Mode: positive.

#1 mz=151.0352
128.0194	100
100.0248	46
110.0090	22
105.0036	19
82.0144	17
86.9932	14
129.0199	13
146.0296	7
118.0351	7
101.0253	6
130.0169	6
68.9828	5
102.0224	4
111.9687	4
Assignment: Reads as magnesium adduct ion (MgC5H7N2O2+). (p = 0.79). Observed at 29 s.

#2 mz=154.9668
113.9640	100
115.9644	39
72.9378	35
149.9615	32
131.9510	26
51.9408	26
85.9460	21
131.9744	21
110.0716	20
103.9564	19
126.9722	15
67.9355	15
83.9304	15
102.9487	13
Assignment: Reads as inorganic or metal-containing ion. (p = 0.80). Observed at 13 s.

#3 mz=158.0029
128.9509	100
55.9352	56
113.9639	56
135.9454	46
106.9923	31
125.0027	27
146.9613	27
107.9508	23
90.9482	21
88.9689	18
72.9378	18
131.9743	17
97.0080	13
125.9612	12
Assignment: Reads as inorganic or metal-containing ion. (p = 0.80). Observed at 8 s.

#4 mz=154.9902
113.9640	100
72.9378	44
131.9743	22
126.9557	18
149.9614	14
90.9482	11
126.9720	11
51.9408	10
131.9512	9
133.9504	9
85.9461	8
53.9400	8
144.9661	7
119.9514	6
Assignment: Reads as inorganic or metal-containing ion. (p = 0.80). Observed at 9 s.

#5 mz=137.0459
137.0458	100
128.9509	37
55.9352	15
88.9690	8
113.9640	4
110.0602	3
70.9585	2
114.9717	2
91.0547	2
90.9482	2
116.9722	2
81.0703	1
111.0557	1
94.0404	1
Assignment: The ion is C5H5N4O+. A better scan would help confirm this. Observed at 19 s.

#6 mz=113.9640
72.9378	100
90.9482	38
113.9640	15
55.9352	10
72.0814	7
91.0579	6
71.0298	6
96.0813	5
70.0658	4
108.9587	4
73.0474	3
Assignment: Reads as iron adduct ion (FeC2H4NO+). (p = 0.97). Observed at 16 s.

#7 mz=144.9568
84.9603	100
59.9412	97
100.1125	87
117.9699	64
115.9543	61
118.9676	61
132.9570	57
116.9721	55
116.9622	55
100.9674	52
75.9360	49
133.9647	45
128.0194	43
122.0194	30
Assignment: Reads as inorganic or metal-containing ion. (p = 0.80). Observed at 14 s.

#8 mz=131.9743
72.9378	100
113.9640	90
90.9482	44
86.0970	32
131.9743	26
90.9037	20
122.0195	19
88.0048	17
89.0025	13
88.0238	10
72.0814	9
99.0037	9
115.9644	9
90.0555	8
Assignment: Reads as iron adduct ion (FeC2H6NO2+). (p = 0.97). Observed at 17 s.

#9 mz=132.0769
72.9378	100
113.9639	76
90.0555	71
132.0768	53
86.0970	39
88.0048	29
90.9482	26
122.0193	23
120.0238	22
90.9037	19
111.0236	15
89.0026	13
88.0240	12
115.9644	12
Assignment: The ion is C4H10N3O2+. Some main peaks are unassigned, so the spectrum may be mixed. Observed at 16 s.

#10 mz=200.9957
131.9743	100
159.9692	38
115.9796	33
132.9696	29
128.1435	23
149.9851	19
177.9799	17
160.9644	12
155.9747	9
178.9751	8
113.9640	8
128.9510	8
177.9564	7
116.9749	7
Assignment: Reads as inorganic or metal-containing ion. (p = 0.80). Observed at 17 s.

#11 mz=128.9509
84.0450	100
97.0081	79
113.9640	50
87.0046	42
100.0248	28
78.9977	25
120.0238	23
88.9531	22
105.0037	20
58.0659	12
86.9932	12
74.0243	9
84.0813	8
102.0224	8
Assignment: Tentative composition C2H3Cl2O2+. This spectrum alone may not be enough to confirm it. Some main peaks are unassigned, so the spectrum may be mixed. Observed at 19 s.

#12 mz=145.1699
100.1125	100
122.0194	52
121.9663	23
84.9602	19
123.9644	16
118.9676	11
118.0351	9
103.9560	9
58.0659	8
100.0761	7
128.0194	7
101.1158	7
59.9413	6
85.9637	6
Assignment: Ion C8H21N2+, likely [M+H]+ of C8H20N2; structure open. Some main peaks are unassigned, so the spectrum may be mixed. Observed at 26 s.

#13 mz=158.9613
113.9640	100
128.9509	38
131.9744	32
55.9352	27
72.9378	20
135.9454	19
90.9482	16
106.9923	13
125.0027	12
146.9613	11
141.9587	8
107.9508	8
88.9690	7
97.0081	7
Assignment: Reads as inorganic or metal-containing ion. (p = 0.80). Observed at 25 s.

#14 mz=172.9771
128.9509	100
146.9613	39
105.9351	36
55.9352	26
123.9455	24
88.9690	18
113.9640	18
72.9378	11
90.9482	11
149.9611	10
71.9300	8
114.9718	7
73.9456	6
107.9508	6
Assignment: Reads as inorganic or metal-containing ion. (p = 0.80). Observed at 18 s.

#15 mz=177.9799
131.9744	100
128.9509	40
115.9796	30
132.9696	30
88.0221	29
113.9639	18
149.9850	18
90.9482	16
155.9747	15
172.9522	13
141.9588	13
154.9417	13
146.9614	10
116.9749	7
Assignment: Reads as inorganic or metal-containing ion. (p = 0.80). Observed at 18 s.

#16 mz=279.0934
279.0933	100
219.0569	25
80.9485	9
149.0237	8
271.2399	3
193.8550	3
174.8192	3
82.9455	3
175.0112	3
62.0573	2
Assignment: The ion is C18H16OP+. Observed at 17 s.

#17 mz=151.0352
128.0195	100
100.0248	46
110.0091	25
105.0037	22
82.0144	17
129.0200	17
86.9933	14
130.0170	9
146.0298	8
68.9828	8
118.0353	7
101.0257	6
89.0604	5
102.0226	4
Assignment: Reads as magnesium adduct ion (MgC5H7N2O2+). (p = 0.79). Observed at 8 s.

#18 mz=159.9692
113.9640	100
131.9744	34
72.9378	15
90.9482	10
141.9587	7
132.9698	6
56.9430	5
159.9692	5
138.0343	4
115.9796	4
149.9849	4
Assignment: Reads as inorganic or metal-containing ion. (p = 0.80). Observed at 16 s.

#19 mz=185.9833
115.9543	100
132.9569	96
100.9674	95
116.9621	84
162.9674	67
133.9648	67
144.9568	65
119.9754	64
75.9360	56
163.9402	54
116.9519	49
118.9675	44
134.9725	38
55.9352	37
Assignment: Reads as inorganic or metal-containing ion. (p = 0.80). Observed at 14 s.

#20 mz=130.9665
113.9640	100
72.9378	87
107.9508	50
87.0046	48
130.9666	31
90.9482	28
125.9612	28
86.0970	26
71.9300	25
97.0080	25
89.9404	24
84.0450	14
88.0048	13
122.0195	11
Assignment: Reads as iron adduct ion (FeC2H5NO2+). (p = 0.97). Observed at 30 s.

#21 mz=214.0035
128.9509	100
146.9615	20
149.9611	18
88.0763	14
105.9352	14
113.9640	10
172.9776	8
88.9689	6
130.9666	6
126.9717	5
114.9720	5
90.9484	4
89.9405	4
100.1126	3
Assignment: Reads as inorganic or metal-containing ion. (p = 0.80). Observed at 20 s.

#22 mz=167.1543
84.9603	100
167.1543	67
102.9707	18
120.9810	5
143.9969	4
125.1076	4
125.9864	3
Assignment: Tentative composition C10H19N2+. This spectrum alone may not be enough to confirm it. Some main peaks are unassigned, so the spectrum may be mixed. Observed at 6 s.

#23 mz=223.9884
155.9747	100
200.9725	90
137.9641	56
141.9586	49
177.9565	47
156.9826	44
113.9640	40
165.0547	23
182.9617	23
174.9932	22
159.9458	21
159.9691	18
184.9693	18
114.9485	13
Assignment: Reads as inorganic or metal-containing ion. (p = 0.80). Observed at 15 s.

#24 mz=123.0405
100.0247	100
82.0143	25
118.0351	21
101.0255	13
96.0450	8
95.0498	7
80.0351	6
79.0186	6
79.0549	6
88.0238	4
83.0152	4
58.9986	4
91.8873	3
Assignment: Reads as magnesium adduct ion (MgC4H7N2O+). (p = 0.60). Observed at 13 s.

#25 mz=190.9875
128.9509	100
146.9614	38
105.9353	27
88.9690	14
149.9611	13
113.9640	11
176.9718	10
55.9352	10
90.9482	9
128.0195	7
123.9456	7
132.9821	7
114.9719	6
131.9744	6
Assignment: Reads as inorganic or metal-containing ion. (p = 0.80). Observed at 18 s.

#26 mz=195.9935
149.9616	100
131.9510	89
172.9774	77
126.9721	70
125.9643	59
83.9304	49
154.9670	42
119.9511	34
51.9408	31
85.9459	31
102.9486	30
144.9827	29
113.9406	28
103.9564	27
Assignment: Reads as inorganic or metal-containing ion. (p = 0.80). Observed at 12 s.

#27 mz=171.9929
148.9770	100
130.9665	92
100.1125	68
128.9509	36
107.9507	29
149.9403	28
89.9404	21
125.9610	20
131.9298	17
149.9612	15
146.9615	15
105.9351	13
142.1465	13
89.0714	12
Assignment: Reads as inorganic or metal-containing ion. (p = 0.80). Observed at 29 s.

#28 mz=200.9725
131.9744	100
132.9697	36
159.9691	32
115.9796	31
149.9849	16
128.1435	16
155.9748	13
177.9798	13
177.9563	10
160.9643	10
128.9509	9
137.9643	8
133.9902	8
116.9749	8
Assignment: Reads as inorganic or metal-containing ion. (p = 0.80). Observed at 19 s.

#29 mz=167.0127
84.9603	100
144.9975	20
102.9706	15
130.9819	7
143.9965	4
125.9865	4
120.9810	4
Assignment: Reads as inorganic or metal-containing ion. (p = 0.80). Observed at 20 s.

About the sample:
Acquired on: Q Exactive
Study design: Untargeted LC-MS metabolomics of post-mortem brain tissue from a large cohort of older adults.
Sample metadata: run type: blank
Data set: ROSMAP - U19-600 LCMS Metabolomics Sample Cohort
Tags: brain
